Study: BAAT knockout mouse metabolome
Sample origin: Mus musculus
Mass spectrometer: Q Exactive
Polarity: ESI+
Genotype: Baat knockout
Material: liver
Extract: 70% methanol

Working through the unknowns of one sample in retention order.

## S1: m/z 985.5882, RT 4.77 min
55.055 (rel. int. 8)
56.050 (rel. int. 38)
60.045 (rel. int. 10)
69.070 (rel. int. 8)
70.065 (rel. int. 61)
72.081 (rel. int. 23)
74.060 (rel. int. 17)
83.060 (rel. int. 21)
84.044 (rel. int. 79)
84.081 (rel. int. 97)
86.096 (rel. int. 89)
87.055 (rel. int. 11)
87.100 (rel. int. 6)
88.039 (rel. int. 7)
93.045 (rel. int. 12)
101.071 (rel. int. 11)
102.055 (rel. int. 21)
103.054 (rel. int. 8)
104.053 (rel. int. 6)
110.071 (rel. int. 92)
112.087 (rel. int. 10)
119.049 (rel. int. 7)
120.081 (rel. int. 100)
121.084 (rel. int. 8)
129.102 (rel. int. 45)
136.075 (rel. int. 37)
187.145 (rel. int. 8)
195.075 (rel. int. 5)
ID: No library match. Formula: undetermined. By mass alone: 136.075 C8H10NO+, 129.102 C6H13N2O+, 120.081 C8H10N+, 112.087 C5H10N3+, 110.071 C5H8N3+, 103.054 C8H7+, 102.055 C4H8NO2+, 101.071 C4H9N2O+, 93.045 C5H5N2+, 88.039 C3H6NO2+, 87.055 C3H7N2O+, 86.096 C5H12N+, 84.081 C5H10N+, 84.044 C4H6NO+, 83.060 C4H7N2+, 74.060 C3H8NO+, 72.081 C4H10N+, 70.065 C4H8N+, 69.070 C5H9+, 60.045 C2H6NO+, 56.050 C3H6N+, 55.055 C4H7+. Often a marker: 136.075 (tyrosine immonium), 120.081 (phenylalanine immonium), 110.071 (histidine immonium); isomers are possible.

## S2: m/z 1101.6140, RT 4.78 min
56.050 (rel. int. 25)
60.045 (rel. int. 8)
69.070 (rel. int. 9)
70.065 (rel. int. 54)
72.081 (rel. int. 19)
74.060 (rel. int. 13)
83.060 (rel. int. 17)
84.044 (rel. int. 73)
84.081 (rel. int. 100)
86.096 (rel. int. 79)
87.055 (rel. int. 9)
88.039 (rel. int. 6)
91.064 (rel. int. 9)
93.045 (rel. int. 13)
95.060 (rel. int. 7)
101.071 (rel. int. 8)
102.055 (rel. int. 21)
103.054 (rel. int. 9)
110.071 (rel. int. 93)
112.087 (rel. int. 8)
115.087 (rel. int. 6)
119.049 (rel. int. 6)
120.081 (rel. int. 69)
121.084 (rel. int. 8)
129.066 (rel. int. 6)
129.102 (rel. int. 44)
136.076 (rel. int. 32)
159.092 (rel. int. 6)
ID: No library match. Formula: undetermined. By mass alone: 159.092 C10H11N2+, 136.076 C8H10NO+, 129.102 C6H13N2O+, 129.066 C5H9N2O2+, 120.081 C8H10N+, 115.087 C5H11N2O+, 112.087 C5H10N3+, 110.071 C5H8N3+, 103.054 C8H7+, 102.055 C4H8NO2+, 101.071 C4H9N2O+, 95.060 C5H7N2+, 93.045 C5H5N2+, 88.039 C3H6NO2+, 87.055 C3H7N2O+, 86.096 C5H12N+, 84.081 C5H10N+, 84.044 C4H6NO+, 83.060 C4H7N2+, 74.060 C3H8NO+, 72.081 C4H10N+, 70.065 C4H8N+, 69.070 C5H9+, 60.045 C2H6NO+, 56.050 C3H6N+. Often a marker: 136.076 (tyrosine immonium), 120.081 (phenylalanine immonium), 110.071 (histidine immonium); isomers are possible.

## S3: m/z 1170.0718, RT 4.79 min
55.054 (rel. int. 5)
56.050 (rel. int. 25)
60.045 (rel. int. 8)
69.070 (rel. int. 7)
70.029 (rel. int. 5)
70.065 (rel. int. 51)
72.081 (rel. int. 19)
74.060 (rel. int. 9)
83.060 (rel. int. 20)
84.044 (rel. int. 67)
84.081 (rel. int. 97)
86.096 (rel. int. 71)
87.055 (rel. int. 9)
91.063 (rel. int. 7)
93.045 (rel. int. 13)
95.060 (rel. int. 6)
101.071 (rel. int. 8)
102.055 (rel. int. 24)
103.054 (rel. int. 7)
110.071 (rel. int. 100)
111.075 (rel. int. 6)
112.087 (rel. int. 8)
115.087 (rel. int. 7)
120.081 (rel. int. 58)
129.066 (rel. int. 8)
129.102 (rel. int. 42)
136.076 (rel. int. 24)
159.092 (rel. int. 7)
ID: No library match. Formula: undetermined. By mass alone: 159.092 C10H11N2+, 136.076 C8H10NO+, 129.102 C6H13N2O+, 129.066 C5H9N2O2+, 120.081 C8H10N+, 115.087 C5H11N2O+, 112.087 C5H10N3+, 110.071 C5H8N3+, 103.054 C8H7+, 102.055 C4H8NO2+, 101.071 C4H9N2O+, 95.060 C5H7N2+, 93.045 C5H5N2+, 87.055 C3H7N2O+, 86.096 C5H12N+, 84.081 C5H10N+, 84.044 C4H6NO+, 83.060 C4H7N2+, 74.060 C3H8NO+, 72.081 C4H10N+, 70.065 C4H8N+, 70.029 C3H4NO+, 69.070 C5H9+, 60.045 C2H6NO+, 56.050 C3H6N+, 55.054 C4H7+. Often a marker: 136.076 (tyrosine immonium), 120.081 (phenylalanine immonium), 110.071 (histidine immonium); isomers are possible.

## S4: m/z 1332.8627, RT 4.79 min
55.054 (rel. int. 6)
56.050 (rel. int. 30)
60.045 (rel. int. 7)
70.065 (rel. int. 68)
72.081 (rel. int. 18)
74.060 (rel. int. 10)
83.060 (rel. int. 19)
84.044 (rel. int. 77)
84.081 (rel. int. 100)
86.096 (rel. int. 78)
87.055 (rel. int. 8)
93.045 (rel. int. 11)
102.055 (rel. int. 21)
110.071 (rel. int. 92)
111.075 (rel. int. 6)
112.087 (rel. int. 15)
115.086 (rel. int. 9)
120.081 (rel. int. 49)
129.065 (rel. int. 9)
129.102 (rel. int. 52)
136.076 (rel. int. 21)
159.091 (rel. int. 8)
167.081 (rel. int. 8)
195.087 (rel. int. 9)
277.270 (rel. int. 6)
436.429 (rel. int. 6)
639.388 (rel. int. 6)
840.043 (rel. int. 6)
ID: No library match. Formula: undetermined. By mass alone: 167.081 C8H11N2O2+, 159.091 C10H11N2+, 136.076 C8H10NO+, 129.102 C6H13N2O+, 129.065 C5H9N2O2+, 120.081 C8H10N+, 115.086 C5H11N2O+, 112.087 C5H10N3+, 110.071 C5H8N3+, 102.055 C4H8NO2+, 93.045 C5H5N2+, 87.055 C3H7N2O+, 86.096 C5H12N+, 84.081 C5H10N+, 84.044 C4H6NO+, 83.060 C4H7N2+, 74.060 C3H8NO+, 72.081 C4H10N+, 70.065 C4H8N+, 60.045 C2H6NO+, 56.050 C3H6N+, 55.054 C4H7+. Often a marker: 136.076 (tyrosine immonium), 120.081 (phenylalanine immonium), 110.071 (histidine immonium); isomers are possible.

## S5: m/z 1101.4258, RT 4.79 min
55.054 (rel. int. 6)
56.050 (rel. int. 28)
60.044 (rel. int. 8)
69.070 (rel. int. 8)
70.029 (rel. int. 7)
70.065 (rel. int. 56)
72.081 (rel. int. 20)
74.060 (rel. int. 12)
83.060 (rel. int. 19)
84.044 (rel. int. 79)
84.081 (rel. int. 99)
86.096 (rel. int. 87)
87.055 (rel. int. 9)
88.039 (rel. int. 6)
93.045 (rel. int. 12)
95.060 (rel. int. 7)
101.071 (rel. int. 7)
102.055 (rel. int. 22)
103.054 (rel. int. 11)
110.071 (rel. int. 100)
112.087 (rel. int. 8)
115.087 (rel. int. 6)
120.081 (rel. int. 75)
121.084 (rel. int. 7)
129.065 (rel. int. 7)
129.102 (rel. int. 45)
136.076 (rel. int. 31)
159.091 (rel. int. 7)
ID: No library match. Formula: undetermined. By mass alone: 159.091 C10H11N2+, 136.076 C8H10NO+, 129.102 C6H13N2O+, 129.065 C5H9N2O2+, 120.081 C8H10N+, 115.087 C5H11N2O+, 112.087 C5H10N3+, 110.071 C5H8N3+, 103.054 C8H7+, 102.055 C4H8NO2+, 101.071 C4H9N2O+, 95.060 C5H7N2+, 93.045 C5H5N2+, 88.039 C3H6NO2+, 87.055 C3H7N2O+, 86.096 C5H12N+, 84.081 C5H10N+, 84.044 C4H6NO+, 83.060 C4H7N2+, 74.060 C3H8NO+, 72.081 C4H10N+, 70.065 C4H8N+, 70.029 C3H4NO+, 69.070 C5H9+, 60.044 C2H6NO+, 56.050 C3H6N+, 55.054 C4H7+. Often a marker: 136.076 (tyrosine immonium), 120.081 (phenylalanine immonium), 110.071 (histidine immonium); isomers are possible.

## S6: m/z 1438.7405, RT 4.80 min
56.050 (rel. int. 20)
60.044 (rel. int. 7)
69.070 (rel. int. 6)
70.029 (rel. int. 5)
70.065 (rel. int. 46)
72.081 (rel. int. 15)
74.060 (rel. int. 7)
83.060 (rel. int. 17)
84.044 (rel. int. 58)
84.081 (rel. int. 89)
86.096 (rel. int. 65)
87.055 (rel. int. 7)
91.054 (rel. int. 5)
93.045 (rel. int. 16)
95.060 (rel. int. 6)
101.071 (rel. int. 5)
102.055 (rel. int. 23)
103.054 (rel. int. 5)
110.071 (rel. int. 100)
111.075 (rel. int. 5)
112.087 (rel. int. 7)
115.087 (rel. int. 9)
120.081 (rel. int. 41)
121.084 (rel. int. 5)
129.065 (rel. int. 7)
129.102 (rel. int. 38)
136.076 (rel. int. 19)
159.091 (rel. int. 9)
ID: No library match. Formula: undetermined. By mass alone: 159.091 C10H11N2+, 136.076 C8H10NO+, 129.102 C6H13N2O+, 129.065 C5H9N2O2+, 120.081 C8H10N+, 115.087 C5H11N2O+, 112.087 C5H10N3+, 110.071 C5H8N3+, 102.055 C4H8NO2+, 101.071 C4H9N2O+, 95.060 C5H7N2+, 93.045 C5H5N2+, 87.055 C3H7N2O+, 86.096 C5H12N+, 84.081 C5H10N+, 84.044 C4H6NO+, 83.060 C4H7N2+, 74.060 C3H8NO+, 72.081 C4H10N+, 70.065 C4H8N+, 70.029 C3H4NO+, 69.070 C5H9+, 60.044 C2H6NO+, 56.050 C3H6N+. Often a marker: 136.076 (tyrosine immonium), 120.081 (phenylalanine immonium), 110.071 (histidine immonium); isomers are possible.

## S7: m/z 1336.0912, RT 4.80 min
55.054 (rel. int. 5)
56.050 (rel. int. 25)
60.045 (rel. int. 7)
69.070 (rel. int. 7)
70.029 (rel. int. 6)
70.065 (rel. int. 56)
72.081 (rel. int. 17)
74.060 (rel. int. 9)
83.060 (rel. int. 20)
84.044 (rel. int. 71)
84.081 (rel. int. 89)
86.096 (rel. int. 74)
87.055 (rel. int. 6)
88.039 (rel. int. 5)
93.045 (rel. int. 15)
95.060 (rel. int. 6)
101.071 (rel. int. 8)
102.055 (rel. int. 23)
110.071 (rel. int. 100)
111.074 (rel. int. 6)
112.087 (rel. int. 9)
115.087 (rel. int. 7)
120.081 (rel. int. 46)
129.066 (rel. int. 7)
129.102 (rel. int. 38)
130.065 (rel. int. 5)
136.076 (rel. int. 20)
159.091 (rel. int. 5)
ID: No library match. Formula: undetermined. By mass alone: 159.091 C10H11N2+, 136.076 C8H10NO+, 129.102 C6H13N2O+, 129.066 C5H9N2O2+, 120.081 C8H10N+, 115.087 C5H11N2O+, 112.087 C5H10N3+, 110.071 C5H8N3+, 102.055 C4H8NO2+, 101.071 C4H9N2O+, 95.060 C5H7N2+, 93.045 C5H5N2+, 87.055 C3H7N2O+, 86.096 C5H12N+, 84.081 C5H10N+, 84.044 C4H6NO+, 83.060 C4H7N2+, 74.060 C3H8NO+, 72.081 C4H10N+, 70.065 C4H8N+, 70.029 C3H4NO+, 69.070 C5H9+, 60.045 C2H6NO+, 56.050 C3H6N+. Often a marker: 136.076 (tyrosine immonium), 120.081 (phenylalanine immonium), 110.071 (histidine immonium); isomers are possible.

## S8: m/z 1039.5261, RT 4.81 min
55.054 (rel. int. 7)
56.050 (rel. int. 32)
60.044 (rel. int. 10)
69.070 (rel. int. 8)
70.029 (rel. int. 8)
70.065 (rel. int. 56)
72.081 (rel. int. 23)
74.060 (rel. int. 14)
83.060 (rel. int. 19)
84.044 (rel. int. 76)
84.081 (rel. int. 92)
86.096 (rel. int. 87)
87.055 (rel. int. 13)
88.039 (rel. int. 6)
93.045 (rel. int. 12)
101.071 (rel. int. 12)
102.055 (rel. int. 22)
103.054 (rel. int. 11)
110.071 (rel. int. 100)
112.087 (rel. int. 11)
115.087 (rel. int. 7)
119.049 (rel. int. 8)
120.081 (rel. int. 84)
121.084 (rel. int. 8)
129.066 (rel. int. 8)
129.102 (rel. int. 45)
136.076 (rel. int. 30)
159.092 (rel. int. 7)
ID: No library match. Formula: undetermined. By mass alone: 159.092 C10H11N2+, 136.076 C8H10NO+, 129.102 C6H13N2O+, 129.066 C5H9N2O2+, 120.081 C8H10N+, 115.087 C5H11N2O+, 112.087 C5H10N3+, 110.071 C5H8N3+, 103.054 C8H7+, 102.055 C4H8NO2+, 101.071 C4H9N2O+, 93.045 C5H5N2+, 88.039 C3H6NO2+, 87.055 C3H7N2O+, 86.096 C5H12N+, 84.081 C5H10N+, 84.044 C4H6NO+, 83.060 C4H7N2+, 74.060 C3H8NO+, 72.081 C4H10N+, 70.065 C4H8N+, 70.029 C3H4NO+, 69.070 C5H9+, 60.044 C2H6NO+, 56.050 C3H6N+, 55.054 C4H7+. Often a marker: 136.076 (tyrosine immonium), 120.081 (phenylalanine immonium), 110.071 (histidine immonium); isomers are possible.

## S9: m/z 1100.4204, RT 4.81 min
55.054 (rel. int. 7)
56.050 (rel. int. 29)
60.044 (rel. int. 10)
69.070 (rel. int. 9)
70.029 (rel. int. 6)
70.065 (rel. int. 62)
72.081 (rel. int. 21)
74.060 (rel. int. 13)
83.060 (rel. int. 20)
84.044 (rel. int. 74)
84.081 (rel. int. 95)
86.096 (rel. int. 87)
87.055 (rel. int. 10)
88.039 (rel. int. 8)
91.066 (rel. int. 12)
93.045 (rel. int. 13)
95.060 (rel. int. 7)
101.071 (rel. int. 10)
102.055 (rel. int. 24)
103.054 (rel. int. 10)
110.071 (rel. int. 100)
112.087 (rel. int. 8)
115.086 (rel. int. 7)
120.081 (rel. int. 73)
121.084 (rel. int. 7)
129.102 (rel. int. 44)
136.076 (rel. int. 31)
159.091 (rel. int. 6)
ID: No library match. Formula: undetermined. By mass alone: 159.091 C10H11N2+, 136.076 C8H10NO+, 129.102 C6H13N2O+, 120.081 C8H10N+, 115.086 C5H11N2O+, 112.087 C5H10N3+, 110.071 C5H8N3+, 103.054 C8H7+, 102.055 C4H8NO2+, 101.071 C4H9N2O+, 95.060 C5H7N2+, 93.045 C5H5N2+, 88.039 C3H6NO2+, 87.055 C3H7N2O+, 86.096 C5H12N+, 84.081 C5H10N+, 84.044 C4H6NO+, 83.060 C4H7N2+, 74.060 C3H8NO+, 72.081 C4H10N+, 70.065 C4H8N+, 70.029 C3H4NO+, 69.070 C5H9+, 60.044 C2H6NO+, 56.050 C3H6N+, 55.054 C4H7+. Often a marker: 136.076 (tyrosine immonium), 120.081 (phenylalanine immonium), 110.071 (histidine immonium); isomers are possible.

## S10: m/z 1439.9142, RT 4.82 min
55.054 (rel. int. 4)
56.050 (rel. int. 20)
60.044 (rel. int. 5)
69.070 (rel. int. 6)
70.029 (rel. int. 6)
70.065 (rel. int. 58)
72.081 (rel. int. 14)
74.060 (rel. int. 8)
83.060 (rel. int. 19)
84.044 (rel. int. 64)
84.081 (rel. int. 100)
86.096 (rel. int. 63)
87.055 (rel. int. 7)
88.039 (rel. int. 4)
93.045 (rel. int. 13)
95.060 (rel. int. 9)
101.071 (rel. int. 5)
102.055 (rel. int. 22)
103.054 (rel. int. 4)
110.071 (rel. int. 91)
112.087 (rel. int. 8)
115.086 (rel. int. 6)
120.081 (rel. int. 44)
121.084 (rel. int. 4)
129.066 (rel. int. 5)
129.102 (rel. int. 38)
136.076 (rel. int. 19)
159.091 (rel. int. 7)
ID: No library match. Formula: undetermined. By mass alone: 159.091 C10H11N2+, 136.076 C8H10NO+, 129.102 C6H13N2O+, 120.081 C8H10N+, 115.086 C5H11N2O+, 112.087 C5H10N3+, 110.071 C5H8N3+, 102.055 C4H8NO2+, 95.060 C5H7N2+, 93.045 C5H5N2+, 87.055 C3H7N2O+, 86.096 C5H12N+, 84.081 C5H10N+, 84.044 C4H6NO+, 83.060 C4H7N2+, 74.060 C3H8NO+, 72.081 C4H10N+, 70.065 C4H8N+, 70.029 C3H4NO+, 69.070 C5H9+, 56.050 C3H6N+. Often a marker: 136.076 (tyrosine immonium), 120.081 (phenylalanine immonium), 110.071 (histidine immonium); isomers are possible.

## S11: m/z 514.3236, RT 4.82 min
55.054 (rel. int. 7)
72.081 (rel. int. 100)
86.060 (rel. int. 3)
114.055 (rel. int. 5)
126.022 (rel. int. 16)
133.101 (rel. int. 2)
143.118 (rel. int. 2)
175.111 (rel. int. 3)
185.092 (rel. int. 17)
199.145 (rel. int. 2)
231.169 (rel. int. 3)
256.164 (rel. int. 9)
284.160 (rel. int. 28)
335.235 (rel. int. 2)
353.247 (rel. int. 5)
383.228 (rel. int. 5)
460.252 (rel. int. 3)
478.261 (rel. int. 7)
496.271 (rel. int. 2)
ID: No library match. Formula: undetermined. By mass alone: 72.081 C4H10N+, 55.054 C4H7+.

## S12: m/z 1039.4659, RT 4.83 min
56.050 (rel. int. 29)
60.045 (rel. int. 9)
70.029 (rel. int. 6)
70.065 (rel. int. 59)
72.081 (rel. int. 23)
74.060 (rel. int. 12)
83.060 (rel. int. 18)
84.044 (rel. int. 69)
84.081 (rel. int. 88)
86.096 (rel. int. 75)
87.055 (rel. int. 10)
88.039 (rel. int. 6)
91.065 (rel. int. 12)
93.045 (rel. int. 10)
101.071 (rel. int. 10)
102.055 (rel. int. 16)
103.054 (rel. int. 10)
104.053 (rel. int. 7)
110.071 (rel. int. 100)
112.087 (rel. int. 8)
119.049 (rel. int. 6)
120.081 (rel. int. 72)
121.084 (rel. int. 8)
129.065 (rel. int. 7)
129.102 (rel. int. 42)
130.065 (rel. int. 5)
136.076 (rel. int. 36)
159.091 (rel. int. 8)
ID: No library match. Formula: undetermined. By mass alone: 159.091 C10H11N2+, 136.076 C8H10NO+, 130.065 C9H8N+, 129.102 C6H13N2O+, 129.065 C5H9N2O2+, 120.081 C8H10N+, 112.087 C5H10N3+, 110.071 C5H8N3+, 103.054 C8H7+, 102.055 C4H8NO2+, 101.071 C4H9N2O+, 93.045 C5H5N2+, 88.039 C3H6NO2+, 87.055 C3H7N2O+, 86.096 C5H12N+, 84.081 C5H10N+, 84.044 C4H6NO+, 83.060 C4H7N2+, 74.060 C3H8NO+, 72.081 C4H10N+, 70.065 C4H8N+, 70.029 C3H4NO+, 60.045 C2H6NO+, 56.050 C3H6N+. Often a marker: 136.076 (tyrosine immonium), 120.081 (phenylalanine immonium), 110.071 (histidine immonium); isomers are possible.

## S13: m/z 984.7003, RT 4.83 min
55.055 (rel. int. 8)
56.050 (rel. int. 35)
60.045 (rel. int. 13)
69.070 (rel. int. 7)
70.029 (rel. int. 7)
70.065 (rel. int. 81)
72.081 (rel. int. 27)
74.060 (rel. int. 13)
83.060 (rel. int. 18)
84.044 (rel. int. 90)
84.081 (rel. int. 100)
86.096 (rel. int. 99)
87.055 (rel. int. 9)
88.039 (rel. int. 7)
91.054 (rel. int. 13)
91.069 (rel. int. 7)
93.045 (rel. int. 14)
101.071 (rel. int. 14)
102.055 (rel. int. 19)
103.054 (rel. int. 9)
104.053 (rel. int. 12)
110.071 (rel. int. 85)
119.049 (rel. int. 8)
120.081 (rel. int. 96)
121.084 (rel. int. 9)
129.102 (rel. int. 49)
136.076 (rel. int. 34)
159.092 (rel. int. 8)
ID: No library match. Formula: undetermined. By mass alone: 159.092 C10H11N2+, 136.076 C8H10NO+, 129.102 C6H13N2O+, 120.081 C8H10N+, 110.071 C5H8N3+, 103.054 C8H7+, 102.055 C4H8NO2+, 101.071 C4H9N2O+, 93.045 C5H5N2+, 91.054 C7H7+, 88.039 C3H6NO2+, 87.055 C3H7N2O+, 86.096 C5H12N+, 84.081 C5H10N+, 84.044 C4H6NO+, 83.060 C4H7N2+, 74.060 C3H8NO+, 72.081 C4H10N+, 70.065 C4H8N+, 70.029 C3H4NO+, 69.070 C5H9+, 60.045 C2H6NO+, 56.050 C3H6N+, 55.055 C4H7+. Often a marker: 136.076 (tyrosine immonium), 120.081 (phenylalanine immonium), 110.071 (histidine immonium); isomers are possible.

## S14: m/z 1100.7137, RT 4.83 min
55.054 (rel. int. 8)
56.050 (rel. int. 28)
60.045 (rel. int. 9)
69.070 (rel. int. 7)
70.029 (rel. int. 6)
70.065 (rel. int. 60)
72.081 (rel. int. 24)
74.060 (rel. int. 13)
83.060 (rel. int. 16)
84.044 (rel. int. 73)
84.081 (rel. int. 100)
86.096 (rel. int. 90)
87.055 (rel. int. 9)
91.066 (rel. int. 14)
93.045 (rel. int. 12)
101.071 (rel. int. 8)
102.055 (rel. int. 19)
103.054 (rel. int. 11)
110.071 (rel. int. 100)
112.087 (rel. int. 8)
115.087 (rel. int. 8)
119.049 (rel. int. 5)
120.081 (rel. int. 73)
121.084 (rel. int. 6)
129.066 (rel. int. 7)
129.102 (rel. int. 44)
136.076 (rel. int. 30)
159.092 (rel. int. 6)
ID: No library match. Formula: undetermined. By mass alone: 159.092 C10H11N2+, 136.076 C8H10NO+, 129.102 C6H13N2O+, 129.066 C5H9N2O2+, 120.081 C8H10N+, 115.087 C5H11N2O+, 112.087 C5H10N3+, 110.071 C5H8N3+, 103.054 C8H7+, 102.055 C4H8NO2+, 101.071 C4H9N2O+, 93.045 C5H5N2+, 87.055 C3H7N2O+, 86.096 C5H12N+, 84.081 C5H10N+, 84.044 C4H6NO+, 83.060 C4H7N2+, 74.060 C3H8NO+, 72.081 C4H10N+, 70.065 C4H8N+, 70.029 C3H4NO+, 69.070 C5H9+, 60.045 C2H6NO+, 56.050 C3H6N+, 55.054 C4H7+. Often a marker: 136.076 (tyrosine immonium), 120.081 (phenylalanine immonium), 110.071 (histidine immonium); isomers are possible.

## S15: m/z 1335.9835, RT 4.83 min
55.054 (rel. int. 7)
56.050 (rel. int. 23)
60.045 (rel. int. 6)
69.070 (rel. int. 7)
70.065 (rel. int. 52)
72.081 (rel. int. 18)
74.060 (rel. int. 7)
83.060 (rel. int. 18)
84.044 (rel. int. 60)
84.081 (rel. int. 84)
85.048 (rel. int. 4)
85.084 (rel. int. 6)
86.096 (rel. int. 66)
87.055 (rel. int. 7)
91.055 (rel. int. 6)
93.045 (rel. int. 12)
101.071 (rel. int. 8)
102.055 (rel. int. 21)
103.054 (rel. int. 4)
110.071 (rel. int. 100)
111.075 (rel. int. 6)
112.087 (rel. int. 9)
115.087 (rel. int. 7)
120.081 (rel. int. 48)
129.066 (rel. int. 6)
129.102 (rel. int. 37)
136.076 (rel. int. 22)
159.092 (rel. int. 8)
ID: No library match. Formula: undetermined. By mass alone: 159.092 C10H11N2+, 136.076 C8H10NO+, 129.102 C6H13N2O+, 129.066 C5H9N2O2+, 120.081 C8H10N+, 115.087 C5H11N2O+, 112.087 C5H10N3+, 110.071 C5H8N3+, 102.055 C4H8NO2+, 101.071 C4H9N2O+, 93.045 C5H5N2+, 91.055 C7H7+, 87.055 C3H7N2O+, 86.096 C5H12N+, 84.081 C5H10N+, 84.044 C4H6NO+, 83.060 C4H7N2+, 74.060 C3H8NO+, 72.081 C4H10N+, 70.065 C4H8N+, 69.070 C5H9+, 60.045 C2H6NO+, 56.050 C3H6N+, 55.054 C4H7+. Often a marker: 136.076 (tyrosine immonium), 120.081 (phenylalanine immonium), 110.071 (histidine immonium); isomers are possible.
